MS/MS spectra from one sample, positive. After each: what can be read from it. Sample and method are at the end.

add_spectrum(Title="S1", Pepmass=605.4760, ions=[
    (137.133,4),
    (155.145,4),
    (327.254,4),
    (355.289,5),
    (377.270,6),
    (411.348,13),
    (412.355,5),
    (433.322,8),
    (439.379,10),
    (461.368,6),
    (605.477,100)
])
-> Ion C35H66NaO6+, likely [M+Na]+ of C35H66O6; structure open. Likely class: Glycerolipids. tR 12.3 min.
Annotated peaks: 137.133 = C10H17+; 327.254 = C19H35O4+; 411.348 = C25H47O4+; 439.379 = C27H51O4+; 605.477 = C35H66NaO6+ (precursor)

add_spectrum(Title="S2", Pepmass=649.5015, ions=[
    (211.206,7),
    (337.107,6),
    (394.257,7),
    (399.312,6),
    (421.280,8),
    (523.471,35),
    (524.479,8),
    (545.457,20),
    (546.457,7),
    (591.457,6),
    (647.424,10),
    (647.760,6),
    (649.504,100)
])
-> Ion formula probably C37H70NaO7+. tR 12.1 min.
Annotated peaks: 211.206 = C14H27O+; 399.312 = C23H43O5+; 523.471 = C31H64NaO4+; 649.504 = C37H70NaO7+ (precursor)

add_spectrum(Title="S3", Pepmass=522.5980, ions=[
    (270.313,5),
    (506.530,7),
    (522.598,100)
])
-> Ion formula C36H76N+; adduct and structure open. A better scan would help confirm this. tR 12.5 min.

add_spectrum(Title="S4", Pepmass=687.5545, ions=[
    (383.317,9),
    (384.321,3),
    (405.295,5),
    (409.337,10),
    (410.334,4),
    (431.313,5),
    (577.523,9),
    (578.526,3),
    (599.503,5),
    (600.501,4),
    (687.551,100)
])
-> Ion formula C41H76NaO6+; adduct and structure open. tR 12.6 min.

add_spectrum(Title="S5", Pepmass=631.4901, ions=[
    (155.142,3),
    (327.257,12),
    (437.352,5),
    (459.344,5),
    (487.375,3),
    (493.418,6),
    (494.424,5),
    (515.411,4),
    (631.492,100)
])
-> Ion formula probably C37H68NaO6+. A better scan would help confirm this. tR 12.4 min.

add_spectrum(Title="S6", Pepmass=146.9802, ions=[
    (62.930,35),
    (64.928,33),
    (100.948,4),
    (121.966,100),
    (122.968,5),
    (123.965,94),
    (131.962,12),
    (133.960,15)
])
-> Likely inorganic or metal-containing ion. tR 13.1 min.

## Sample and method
Source given for the study: food metagenome
MS platform: maXis
Preparation in this study: Standard ethanol extraction of food; C18 reversed-phase UHPLC, Bruker maXis Impact, positive polarity LC-MS/MS.
Method: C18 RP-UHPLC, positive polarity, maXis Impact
Extract: ethanol
Food item: custard
Material: food
Data set: GFOP - Food - Plate9 complex
